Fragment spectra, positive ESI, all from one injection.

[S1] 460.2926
85.1017|18 = C6H13+;89.0602|98 = C4H9O2+;90.0635|5;97.1016|4;107.0705|6 = C4H11O3+;133.0859|43 = C6H13O3+;134.0892|4;151.0963|6 = C6H15O4+;177.1119|11 = C8H17O4+;195.1225|43 = C8H19O5+;196.1259|4;257.2473|5 = C16H33O2+;363.3099|100 = C20H43O5+ loss of H3NO3S;364.3133|28
Assignment: [M+NH4]+ of C20H42O8S; probably CCCCCCCCCCCCOCCOCCOCCOCCOS(=O)(=O)O or a near isomer. Class: Organic sulfuric acids and derivatives. Estimated probability 0.74. RT 323 s.
Structure candidates for C20H42O8S [M+NH4]+, most likely first: CCCCCCCCCCCCOCCOCCOCCOCCOS(=O)(=O)O (74%) | none of these (26%)

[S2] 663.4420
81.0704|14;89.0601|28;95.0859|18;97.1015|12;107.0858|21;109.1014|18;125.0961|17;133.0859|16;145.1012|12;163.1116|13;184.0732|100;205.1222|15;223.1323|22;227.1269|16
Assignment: By mass alone: 163.1116 C11H15O+, 145.1012 C11H13+, 133.0859 C6H13O3+, 109.1014 C8H13+, 107.0858 C8H11+, 97.1015 C7H13+, 95.0859 C7H11+, 89.0601 C4H9O2+, 81.0704 C6H9+. RT 323 s.

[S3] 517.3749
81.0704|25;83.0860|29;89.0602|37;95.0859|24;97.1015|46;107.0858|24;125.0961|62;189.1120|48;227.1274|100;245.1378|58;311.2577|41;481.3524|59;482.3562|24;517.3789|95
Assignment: Ranked ion formulas (unconfirmed): C28H53O8+ 0.27. By mass alone: 107.0858 C8H11+, 97.1015 C7H13+, 95.0859 C7H11+, 89.0602 C4H9O2+, 83.0860 C6H11+, 81.0704 C6H9+. RT 322 s.

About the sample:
Source given for the study: drinking fountain
Acquired on: Q Exactive
Preparation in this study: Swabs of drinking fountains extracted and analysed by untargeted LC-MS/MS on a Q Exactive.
Setting: public drinking fountain
Material: drinking fountain swab
Project: Wide MS Course Human Habitat Group 5
Tags: Metabolomics, Meta-metabolimcs
MassIVE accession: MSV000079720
